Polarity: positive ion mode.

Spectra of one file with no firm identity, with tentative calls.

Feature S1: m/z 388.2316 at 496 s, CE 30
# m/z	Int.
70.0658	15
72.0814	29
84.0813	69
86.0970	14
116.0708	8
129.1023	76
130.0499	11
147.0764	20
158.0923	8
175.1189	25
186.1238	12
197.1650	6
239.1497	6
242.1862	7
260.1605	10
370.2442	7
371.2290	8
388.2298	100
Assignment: Small ions: 158.0923 C6H12N3O2+, 147.0764 C5H11N2O3+, 130.0499 C5H8NO3+, 129.1023 C6H13N2O+, 116.0708 C5H10NO2+, 86.0970 C5H12N+.

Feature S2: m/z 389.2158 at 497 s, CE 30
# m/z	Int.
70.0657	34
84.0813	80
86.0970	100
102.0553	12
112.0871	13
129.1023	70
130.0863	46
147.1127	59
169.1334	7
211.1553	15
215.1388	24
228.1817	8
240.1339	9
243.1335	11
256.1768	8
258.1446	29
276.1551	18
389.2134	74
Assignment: Small ions: 169.1334 C9H17N2O+, 147.1127 C6H15N2O2+, 130.0863 C6H12NO2+, 129.1023 C6H13N2O+, 112.0871 C5H10N3+, 102.0553 C4H8NO2+, 86.0970 C5H12N+, 84.0813 C5H10N+.

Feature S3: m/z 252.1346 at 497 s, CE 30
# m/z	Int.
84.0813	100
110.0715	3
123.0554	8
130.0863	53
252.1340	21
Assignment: Tentative formulas, best first: C12H18N3O3+ (score 0.87, explains 92%). The first would be C12H17N3O3 as [M+H]+. If C12H18N3O3+: fragment formulas: 130.0863 C6H12NO2+, 123.0554 C6H7N2O+, 84.0813 C5H10N+.

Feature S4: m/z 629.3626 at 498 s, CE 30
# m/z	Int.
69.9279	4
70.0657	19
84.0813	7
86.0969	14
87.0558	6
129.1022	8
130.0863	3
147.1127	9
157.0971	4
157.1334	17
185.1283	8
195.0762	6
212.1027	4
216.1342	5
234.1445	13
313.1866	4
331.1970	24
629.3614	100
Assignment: Small ions: 157.1334 C8H17N2O+, 157.0971 C7H13N2O2+, 147.1127 C6H15N2O2+, 130.0863 C6H12NO2+, 129.1022 C6H13N2O+, 87.0558 C3H7N2O+, 86.0969 C5H12N+, 84.0813 C5H10N+.

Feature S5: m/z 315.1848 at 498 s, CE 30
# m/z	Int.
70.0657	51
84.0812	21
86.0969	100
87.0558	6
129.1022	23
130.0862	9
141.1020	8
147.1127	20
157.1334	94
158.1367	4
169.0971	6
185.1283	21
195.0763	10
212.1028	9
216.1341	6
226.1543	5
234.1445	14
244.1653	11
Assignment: Small ions: 169.0971 C8H13N2O2+, 157.1334 C8H17N2O+, 147.1127 C6H15N2O2+, 141.1020 C7H13N2O+, 130.0862 C6H12NO2+, 129.1022 C6H13N2O+, 87.0558 C3H7N2O+, 86.0969 C5H12N+, 84.0812 C5H10N+.

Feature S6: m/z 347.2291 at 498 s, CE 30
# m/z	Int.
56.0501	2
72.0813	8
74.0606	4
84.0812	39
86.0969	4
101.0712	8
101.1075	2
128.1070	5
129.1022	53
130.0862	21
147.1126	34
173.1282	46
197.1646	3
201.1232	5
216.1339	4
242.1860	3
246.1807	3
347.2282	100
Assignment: Tentatively isoleucylseryllysine, CCC(C)C(N)C(=O)NC(CO)C(=O)NC(CCCCN)C(=O)O or a related isomer (C15H30N4O5, [M+H]+). Class: Polypeptides.
Fragment ions: 72.0813 = C4H10N+; 74.0606 = C3H8NO+; 84.0812 = C5H10N+; 86.0969 = C5H12N+; 101.0712 = C4H9N2O+; 101.1075 = C5H13N2+; 128.1070 = C7H14NO+; 129.1022 = C6H13N2O+; 130.0862 = C6H12NO2+; 147.1126 = C6H15N2O2+; 173.1282 = C8H17N2O2+ loss of C7H14N2O3; 197.1646 = C11H21N2O+ loss of C4H10N2O4; 201.1232 = C9H17N2O3+ loss of C6H14N2O2; 216.1339 = C9H18N3O3+ loss of C6H13NO2; 242.1860 = C12H24N3O2+ loss of C3H7NO3; 246.1807 = C11H24N3O3+ loss of C4H7NO2; 347.2282 = C15H31N4O5+ precursor

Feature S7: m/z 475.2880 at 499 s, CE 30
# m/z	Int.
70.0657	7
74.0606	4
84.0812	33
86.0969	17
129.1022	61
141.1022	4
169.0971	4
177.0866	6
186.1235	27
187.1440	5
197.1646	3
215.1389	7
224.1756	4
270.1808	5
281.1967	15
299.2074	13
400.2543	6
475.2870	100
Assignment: Small ions: 169.0971 C8H13N2O2+, 141.1022 C7H13N2O+, 129.1022 C6H13N2O+, 86.0969 C5H12N+, 84.0812 C5H10N+. Tentative formulas, best first: C20H39N6O7+ (score 0.38, explains 84%).

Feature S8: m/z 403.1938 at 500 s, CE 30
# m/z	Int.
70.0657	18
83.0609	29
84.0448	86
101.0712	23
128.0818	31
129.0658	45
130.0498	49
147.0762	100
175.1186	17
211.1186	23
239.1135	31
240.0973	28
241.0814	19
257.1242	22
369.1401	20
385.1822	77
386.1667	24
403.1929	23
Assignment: Tentatively Gln-Gln-Gln, NC(=O)CCC(N)C(=O)NC(CCC(N)=O)C(=O)NC(CCC(N)=O)C(=O)O or a related isomer (C15H26N6O7, [M+H]+).
Structure candidates for C15H26N6O7 [M+H]+, most likely first: Gln-Gln-Gln, NC(=O)CCC(N)C(=O)NC(CCC(N)=O)C(=O)NC(CCC(N)=O)C(=O)O 38%; other 62%
Fragment ions: 70.0657 = C4H8N+; 83.0609 = C4H7N2+; 84.0448 = C4H6NO+; 101.0712 = C4H9N2O+; 128.0818 = C5H10N3O+; 129.0658 = C5H9N2O2+; 130.0498 = C5H8NO3+; 147.0762 = C5H11N2O3+; 175.1186 = C6H15N4O2+; 240.0973 = C10H14N3O4+ loss of C5H13N3O3; 241.0814 = C10H13N2O5+ loss of C5H14N4O2; 257.1242 = C10H17N4O4+ loss of C5H10N2O3; 385.1822 = C15H25N6O6+ loss of H2O; 386.1667 = C15H24N5O7+ loss of NH3; 403.1929 = C15H27N6O7+ precursor

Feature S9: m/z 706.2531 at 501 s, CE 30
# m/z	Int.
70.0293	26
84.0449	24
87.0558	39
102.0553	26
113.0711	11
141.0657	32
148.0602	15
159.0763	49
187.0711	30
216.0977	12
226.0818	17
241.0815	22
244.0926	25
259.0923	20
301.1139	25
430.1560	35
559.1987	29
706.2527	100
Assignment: Small ions: 159.0763 C6H11N2O3+, 141.0657 C6H9N2O2+, 113.0711 C5H9N2O+, 102.0553 C4H8NO2+, 87.0558 C3H7N2O+, 84.0449 C4H6NO+.

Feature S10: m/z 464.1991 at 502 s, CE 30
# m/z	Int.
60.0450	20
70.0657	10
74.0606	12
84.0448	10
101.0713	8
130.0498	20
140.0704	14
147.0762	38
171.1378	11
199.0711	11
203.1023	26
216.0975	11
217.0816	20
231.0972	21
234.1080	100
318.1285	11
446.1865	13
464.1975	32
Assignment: Best ion formula, uncertain: C17H30N5O10+.
Fragment ions: 60.0450 = C2H6NO+; 70.0657 = C4H8N+; 74.0606 = C3H8NO+; 84.0448 = C4H6NO+; 101.0713 = C4H9N2O+; 130.0498 = C5H8NO3+; 140.0704 = C7H10NO2+; 147.0762 = C5H11N2O3+; 171.1378 = C10H19O2+; 199.0711 = C8H11N2O4+; 203.1023 = C8H15N2O4+; 216.0975 = C8H14N3O4+; 217.0816 = C8H13N2O5+; 231.0972 = C9H15N2O5+; 234.1080 = C8H16N3O5+; 464.1975 = C17H30N5O10+ precursor

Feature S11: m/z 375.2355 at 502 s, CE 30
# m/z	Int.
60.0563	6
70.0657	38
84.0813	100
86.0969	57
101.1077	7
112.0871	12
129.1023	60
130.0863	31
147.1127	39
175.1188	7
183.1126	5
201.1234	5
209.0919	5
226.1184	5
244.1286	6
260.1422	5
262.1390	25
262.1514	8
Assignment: Tentative formulas, best first: C15H31N6O5+ (score 0.79, explains 84%). The first would be C15H30N6O5 as [M+H]+. If C15H31N6O5+: peaks explained: 262.1514 C9H20N5O4+, 244.1286 C10H18N3O4+, 226.1184 C10H16N3O3+, 201.1234 C9H17N2O3+, 183.1126 C9H15N2O2+, 175.1188 C6H15N4O2+, 147.1127 C6H15N2O2+, 130.0863 C6H12NO2+, 129.1023 C6H13N2O+, 112.0871 C5H10N3+, 101.1077 C5H13N2+, 86.0969 C5H12N+, 84.0813 C5H10N+, 70.0657 C4H8N+.

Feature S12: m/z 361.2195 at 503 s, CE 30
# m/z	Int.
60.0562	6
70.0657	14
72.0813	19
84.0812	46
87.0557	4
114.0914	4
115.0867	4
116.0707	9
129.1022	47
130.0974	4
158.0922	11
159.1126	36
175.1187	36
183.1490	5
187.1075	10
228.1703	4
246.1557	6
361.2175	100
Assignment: Tentative formulas, best first: C14H29N6O5+ (score 0.71, explains 81%). The first would be C14H28N6O5 as [M+H]+. If C14H29N6O5+: assigned ions: 246.1557 C9H20N5O3+, 228.1703 C11H22N3O2+, 187.1075 C8H15N2O3+, 183.1490 C10H19N2O+, 175.1187 C6H15N4O2+, 159.1126 C7H15N2O2+, 158.0922 C6H12N3O2+, 130.0974 C5H12N3O+, 129.1022 C6H13N2O+, 116.0707 C5H10NO2+, 115.0867 C5H11N2O+, 114.0914 C6H12NO+, 87.0557 C3H7N2O+, 84.0812 C5H10N+, 72.0813 C4H10N+, 70.0657 C4H8N+. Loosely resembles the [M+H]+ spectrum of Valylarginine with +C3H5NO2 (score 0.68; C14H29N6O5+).

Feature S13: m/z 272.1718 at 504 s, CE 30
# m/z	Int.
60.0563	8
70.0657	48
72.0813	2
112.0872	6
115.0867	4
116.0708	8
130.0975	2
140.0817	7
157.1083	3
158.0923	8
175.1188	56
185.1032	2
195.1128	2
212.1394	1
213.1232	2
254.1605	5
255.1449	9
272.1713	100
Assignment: Tentatively Prolylarginine, N=C(N)NCCCC(NC(=O)C1CCCN1)C(=O)O or a related isomer (C11H21N5O3, [M+H]+). Class: Carboxylic acids and derivatives.
Structure candidates for C11H21N5O3 [M+H]+, most likely first: Prolylarginine, N=C(N)NCCCC(NC(=O)C1CCCN1)C(=O)O 63%; other 37%
Fragment ions: 70.0657 = C4H8N+; 112.0872 = C5H10N3+ loss of C6H12N2O3; 115.0867 = C5H11N2O+ loss of C6H11N3O2; 116.0708 = C5H10NO2+ loss of C6H12N4O; 140.0817 = C6H10N3O+ loss of C5H12N2O2; 157.1083 = C6H13N4O+ loss of C5H9NO2; 158.0923 = C6H12N3O2+ loss of C5H10N2O; 175.1188 = C6H15N4O2+ loss of C5H7NO; 213.1232 = C10H17N2O3+ loss of CH5N3; 254.1605 = C11H20N5O2+ loss of H2O; 255.1449 = C11H19N4O3+ loss of NH3; 272.1713 = C11H22N5O3+ precursor

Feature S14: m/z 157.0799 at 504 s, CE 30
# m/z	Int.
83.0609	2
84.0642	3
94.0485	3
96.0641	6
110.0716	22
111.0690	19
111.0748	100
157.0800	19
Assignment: Ion formula C6H10N3O2+; adduct and structure open. What was isolated is the M+1 isotope of that ion.

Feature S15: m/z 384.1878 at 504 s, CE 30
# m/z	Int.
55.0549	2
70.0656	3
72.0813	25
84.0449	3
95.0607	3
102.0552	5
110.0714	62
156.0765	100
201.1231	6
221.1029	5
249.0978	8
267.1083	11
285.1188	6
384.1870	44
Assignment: Tentatively CC(C)C(NC(=O)C(N)CCC(=O)O)C(=O)NC(Cc1cnc[nH]1)C(=O)O or a related isomer (C16H25N5O6, [M+H]+).
Structure candidates for C16H25N5O6 [M+H]+, most likely first: CC(C)C(N)C(=O)NC(CCC(=O)O)C(=O)NC(Cc1cnc[nH]1)C(=O)O 8%; CC(C)C(NC(=O)C(N)CCC(=O)O)C(=O)NC(Cc1cnc[nH]1)C(=O)O 3%; other 89%
Fragment ions: 72.0813 = C4H10N+; 102.0552 = C4H8NO2+; 110.0714 = C5H8N3+; 156.0765 = C6H10N3O2+; 201.1231 = C9H17N2O3+ loss of C7H9N3O3; 249.0978 = C11H13N4O3+ loss of C5H13NO3; 267.1083 = C11H15N4O4+ loss of C5H11NO2; 285.1188 = C11H17N4O5+ loss of C5H9NO; 384.1870 = C16H26N5O6+ precursor

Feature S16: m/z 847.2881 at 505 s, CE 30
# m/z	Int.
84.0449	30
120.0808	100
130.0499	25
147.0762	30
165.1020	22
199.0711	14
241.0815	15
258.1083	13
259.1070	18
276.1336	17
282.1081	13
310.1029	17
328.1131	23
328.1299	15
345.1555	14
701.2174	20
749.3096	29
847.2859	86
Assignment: Best ion formula, uncertain: C32H48N8O17P+.
Fragment ions: 84.0449 = C4H6NO+; 120.0808 = C8H10N+; 130.0499 = C5H8NO3+; 147.0762 = C5H11N2O3+; 749.3096 = C32H45N8O13+ loss of H3PO4; 847.2859 = C32H48N8O17P+ precursor

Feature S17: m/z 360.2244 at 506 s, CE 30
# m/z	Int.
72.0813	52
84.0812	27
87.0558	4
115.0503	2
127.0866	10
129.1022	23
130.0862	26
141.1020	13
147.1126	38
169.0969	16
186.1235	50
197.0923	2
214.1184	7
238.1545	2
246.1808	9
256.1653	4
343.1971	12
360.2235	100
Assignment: Tentatively Asn-Val-Lys, CC(C)C(NC(=O)C(N)CC(N)=O)C(=O)NC(CCCCN)C(=O)O or a related isomer (C15H29N5O5, [M+H]+). Class: Polypeptides.
Structure candidates for C15H29N5O5 [M+H]+, most likely first: Asn-Val-Lys, CC(C)C(NC(=O)C(N)CC(N)=O)C(=O)NC(CCCCN)C(=O)O 53%; other 47%
Fragment ions: 72.0813 = C4H10N+; 84.0812 = C5H10N+; 87.0558 = C3H7N2O+; 127.0866 = C6H11N2O+; 129.1022 = C6H13N2O+; 130.0862 = C6H12NO2+; 141.1020 = C7H13N2O+; 147.1126 = C6H15N2O2+; 169.0969 = C8H13N2O2+ loss of C7H17N3O3; 186.1235 = C8H16N3O2+ loss of C7H14N2O3; 197.0923 = C9H13N2O3+ loss of C6H17N3O2; 214.1184 = C9H16N3O3+ loss of C6H14N2O2; 246.1808 = C11H24N3O3+ loss of C4H6N2O2; 256.1653 = C12H22N3O3+ loss of C3H8N2O2; 343.1971 = C15H27N4O5+ loss of NH3; 360.2235 = C15H30N5O5+ precursor

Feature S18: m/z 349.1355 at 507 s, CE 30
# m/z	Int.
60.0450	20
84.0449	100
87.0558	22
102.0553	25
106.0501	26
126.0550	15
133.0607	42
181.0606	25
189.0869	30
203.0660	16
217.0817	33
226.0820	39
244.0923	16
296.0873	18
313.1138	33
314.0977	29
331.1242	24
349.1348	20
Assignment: Likely formula C12H20N4O8 ([M+H]+, ion C12H21N4O8+).
Structure candidates for C12H20N4O8 [M+H]+, most likely first: Ser-Glu-Asn, NC(=O)CC(NC(=O)C(CCC(=O)O)NC(=O)C(N)CO)C(=O)O 9%; Glu-Asn-Ser, NC(=O)CC(NC(=O)C(N)CCC(=O)O)C(=O)NC(CO)C(=O)O 7%; Glu-Ser-Asn, NC(=O)CC(NC(=O)C(CO)NC(=O)C(N)CCC(=O)O)C(=O)O 7%; Gln-Asp-Ser, NC(=O)CCC(N)C(=O)NC(CC(=O)O)C(=O)NC(CO)C(=O)O 3%; other 74%
Fragment ions: 60.0450 = C2H6NO+; 84.0449 = C4H6NO+; 87.0558 = C3H7N2O+; 102.0553 = C4H8NO2+; 106.0501 = C3H8NO3+; 126.0550 = C6H8NO2+; 133.0607 = C4H9N2O3+; 181.0606 = C8H9N2O3+ loss of C4H12N2O5; 189.0869 = C7H13N2O4+ loss of C5H8N2O4; 203.0660 = C7H11N2O5+ loss of C5H10N2O3; 217.0817 = C8H13N2O5+ loss of C4H8N2O3; 226.0820 = C9H12N3O4+ loss of C3H9NO4; 244.0923 = C9H14N3O5+ loss of C3H7NO3; 296.0873 = C12H14N3O6+ loss of 2 H2O + NH3; 313.1138 = C12H17N4O6+ loss of 2 H2O; 314.0977 = C12H16N3O7+ loss of H2O + NH3; 331.1242 = C12H19N4O7+ loss of H2O; 349.1348 = C12H21N4O8+ precursor

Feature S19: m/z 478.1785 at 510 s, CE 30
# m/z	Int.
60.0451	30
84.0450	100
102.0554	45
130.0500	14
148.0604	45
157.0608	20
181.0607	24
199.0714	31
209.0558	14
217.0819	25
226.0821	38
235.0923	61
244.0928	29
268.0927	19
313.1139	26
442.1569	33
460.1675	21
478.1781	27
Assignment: Best ion formula, uncertain: C17H28N5O11+. Class: Polypeptides.
Fragment ions: 60.0451 = C2H6NO+; 84.0450 = C4H6NO+; 102.0554 = C4H8NO2+; 130.0500 = C5H8NO3+; 148.0604 = C5H10NO4+; 157.0608 = C6H9N2O3+; 181.0607 = C8H9N2O3+; 199.0714 = C8H11N2O4+; 209.0558 = C9H9N2O4+; 217.0819 = C8H13N2O5+; 226.0821 = C9H12N3O4+; 235.0923 = C8H15N2O6+; 244.0928 = C9H14N3O5+; 268.0927 = C11H14N3O5+; 442.1569 = C17H24N5O9+ loss of 2 H2O; 460.1675 = C17H26N5O10+ loss of H2O; 478.1781 = C17H28N5O11+ precursor

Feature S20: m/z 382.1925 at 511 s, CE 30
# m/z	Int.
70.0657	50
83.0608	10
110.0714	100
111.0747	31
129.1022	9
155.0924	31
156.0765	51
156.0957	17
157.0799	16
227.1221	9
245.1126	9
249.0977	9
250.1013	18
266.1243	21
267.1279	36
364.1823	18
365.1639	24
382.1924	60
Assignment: Best ion formula, uncertain: C16H25N6O5+. What was isolated is the M+1 isotope of that ion.

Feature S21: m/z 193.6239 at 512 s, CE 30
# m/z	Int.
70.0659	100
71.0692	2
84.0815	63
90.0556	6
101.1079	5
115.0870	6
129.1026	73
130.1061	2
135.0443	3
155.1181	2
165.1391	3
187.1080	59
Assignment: Unknown.

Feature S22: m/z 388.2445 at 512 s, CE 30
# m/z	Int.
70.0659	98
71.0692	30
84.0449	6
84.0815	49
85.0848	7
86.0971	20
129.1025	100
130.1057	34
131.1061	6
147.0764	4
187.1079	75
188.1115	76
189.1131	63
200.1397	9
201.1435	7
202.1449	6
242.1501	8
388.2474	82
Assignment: Small ions: 129.1025 C6H13N2O+, 84.0449 C4H6NO+.

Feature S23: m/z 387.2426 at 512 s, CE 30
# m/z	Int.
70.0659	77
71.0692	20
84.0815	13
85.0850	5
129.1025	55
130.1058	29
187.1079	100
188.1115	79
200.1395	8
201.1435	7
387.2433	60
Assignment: Likely formula C17H31N5O5 ([M+H]+, ion C17H32N5O5+). Class: Polypeptides. What was isolated is the M+1 isotope of that ion.

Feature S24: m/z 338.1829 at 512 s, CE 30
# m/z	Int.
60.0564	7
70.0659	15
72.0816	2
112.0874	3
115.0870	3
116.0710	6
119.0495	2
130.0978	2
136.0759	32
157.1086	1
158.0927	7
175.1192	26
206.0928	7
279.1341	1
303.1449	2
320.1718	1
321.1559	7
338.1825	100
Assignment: [M+H]+ of C15H23N5O4; probably Kyotorphin, N=C(N)NCCCC(NC(=O)C(N)Cc1ccc(O)cc1)C(=O)O or a near isomer. Class: Carboxylic acids and derivatives.
Structure candidates for C15H23N5O4 [M+H]+, most likely first: Kyotorphin, N=C(N)NCCCC(NC(=O)C(N)Cc1ccc(O)cc1)C(=O)O 82%; other 18%
Fragment ions: 70.0659 = C4H8N+; 72.0816 = C4H10N+; 112.0874 = C5H10N3+; 115.0870 = C5H11N2O+; 116.0710 = C5H10NO2+; 119.0495 = C8H7O+; 130.0978 = C5H12N3O+; 136.0759 = C8H10NO+; 157.1086 = C6H13N4O+ loss of C9H11NO3; 158.0927 = C6H12N3O2+ loss of C9H12N2O2; 175.1192 = C6H15N4O2+ loss of C9H9NO2; 206.0928 = C10H12N3O2+ loss of C5H12N2O2; 279.1341 = C14H19N2O4+ loss of CH5N3; 303.1449 = C15H19N4O3+ loss of H2O + NH3; 321.1559 = C15H21N4O4+ loss of NH3; 338.1825 = C15H24N5O4+ precursor

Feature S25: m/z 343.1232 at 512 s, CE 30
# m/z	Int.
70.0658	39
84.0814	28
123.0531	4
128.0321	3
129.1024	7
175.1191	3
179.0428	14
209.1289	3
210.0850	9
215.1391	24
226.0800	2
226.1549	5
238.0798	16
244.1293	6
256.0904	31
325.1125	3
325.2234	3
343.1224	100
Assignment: Tentatively Ser-Gln-Ser, NC(=O)CCC(NC(=O)C(N)CO)C(=O)NC(CO)C(=O)O or a related isomer (C11H20N4O7, [M+Na]+). This ion alone may not settle the call.
Fragment ions: 70.0658 = C4H8N+; 84.0814 = C5H10N+; 123.0531 = C4H8N2NaO+; 128.0321 = C3H7NNaO3+; 129.1024 = C6H13N2O+; 175.1191 = C6H15N4O2+ loss of C5H5NaO5; 179.0428 = C6H8N2NaO3+ loss of C5H12N2O4; 210.0850 = C7H13N3NaO3+ loss of C4H7NO4; 215.1391 = C10H19N2O3+ loss of CHN2NaO4; 226.0800 = C7H13N3NaO4+ loss of C4H7NO3; 238.0798 = C8H13N3NaO4+ loss of C3H7NO3; 244.1293 = C10H18N3O4+ loss of CH2NNaO3; 256.0904 = C8H15N3NaO5+ loss of C3H5NO2; 325.1125 = C11H18N4NaO6+ loss of H2O; 343.1224 = C11H20N4NaO7+ precursor
